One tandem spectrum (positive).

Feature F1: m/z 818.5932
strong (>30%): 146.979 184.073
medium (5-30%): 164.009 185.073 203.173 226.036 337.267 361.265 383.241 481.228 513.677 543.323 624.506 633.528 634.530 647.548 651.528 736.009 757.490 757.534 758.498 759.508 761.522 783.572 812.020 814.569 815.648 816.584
Tentatively the lipid PC 36:2;O2 (C44H84NO10P, [M+H]+). This scan alone may not settle the call. Observed at 824 s.
Assigned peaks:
  146.979: C3HNO6+•
  164.009: C4H7NO4P+
  383.241: C21H35O6+
  543.323: C25H52O10P+
  624.506: C37H71NO4P+
  634.530: C39H73NO3P+
  647.548: C41H76O3P+
  757.534: C42H78O9P+ (loss of C2H7NO)
  759.508: C41H76O10P+ (loss of C3H9N)
  761.522: C40H76NO10P+•
  783.572: C44H82NO8P+•

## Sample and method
Organism: Mus musculus
Mass spectrometer: maXis
Preparation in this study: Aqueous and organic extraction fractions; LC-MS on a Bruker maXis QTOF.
Extract: aqueous
Title: Mouse dataset
MassIVE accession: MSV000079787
